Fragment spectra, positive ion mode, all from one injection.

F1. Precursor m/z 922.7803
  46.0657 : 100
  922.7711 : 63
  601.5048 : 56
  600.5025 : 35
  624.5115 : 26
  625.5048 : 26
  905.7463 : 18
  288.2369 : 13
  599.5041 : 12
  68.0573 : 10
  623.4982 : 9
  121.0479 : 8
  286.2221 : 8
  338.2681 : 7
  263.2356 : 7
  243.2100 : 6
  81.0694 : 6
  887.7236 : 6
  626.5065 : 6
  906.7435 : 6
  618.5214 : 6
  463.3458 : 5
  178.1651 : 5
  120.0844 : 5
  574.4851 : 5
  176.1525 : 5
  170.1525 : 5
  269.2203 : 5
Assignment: Ion formula probably C59H104NO6+. (p = 0.66).
Peak assignments: m/z 625.5048 C40H67NO4+•; m/z 624.5115 C41H68O4+•; m/z 623.4982 C41H67O4+; m/z 618.5214 C42H68NO2+; m/z 601.5048 C38H67NO4+•; m/z 599.5041 C39H67O4+; m/z 574.4851 C36H64NO4+; m/z 338.2681 C20H36NO3+; m/z 263.2356 C18H31O+; m/z 243.2100 C18H27+; m/z 170.1525 C10H20NO+; m/z 81.0694 C6H9+

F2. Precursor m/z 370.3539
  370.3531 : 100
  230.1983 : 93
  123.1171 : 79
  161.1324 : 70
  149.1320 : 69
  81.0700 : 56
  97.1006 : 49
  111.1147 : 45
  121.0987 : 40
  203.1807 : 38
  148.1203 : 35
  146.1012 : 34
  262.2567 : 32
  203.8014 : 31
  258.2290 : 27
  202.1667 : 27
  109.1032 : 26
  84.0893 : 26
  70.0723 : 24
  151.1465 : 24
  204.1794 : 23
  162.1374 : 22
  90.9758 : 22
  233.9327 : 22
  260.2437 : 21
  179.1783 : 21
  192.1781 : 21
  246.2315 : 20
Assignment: Fragments with one fitting formula: 161.1324 C12H17+, 149.1320 C11H17+, 123.1171 C9H15+, 97.1006 C7H13+, 81.0700 C6H9+. Formula: undetermined. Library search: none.

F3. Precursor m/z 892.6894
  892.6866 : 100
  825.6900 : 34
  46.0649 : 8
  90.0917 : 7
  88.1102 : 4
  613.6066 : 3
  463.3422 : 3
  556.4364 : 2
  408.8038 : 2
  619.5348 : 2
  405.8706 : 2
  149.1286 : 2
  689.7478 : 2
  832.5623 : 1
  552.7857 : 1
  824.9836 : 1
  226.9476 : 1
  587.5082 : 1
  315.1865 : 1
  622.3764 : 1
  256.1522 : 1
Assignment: Fragments with one fitting formula: 90.0917 C4H12NO+, 46.0649 C2H8N+. Formula: undetermined. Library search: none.

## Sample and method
Organism: Homo sapiens
MS platform: 6545 Q-TOF LC/MS
Project: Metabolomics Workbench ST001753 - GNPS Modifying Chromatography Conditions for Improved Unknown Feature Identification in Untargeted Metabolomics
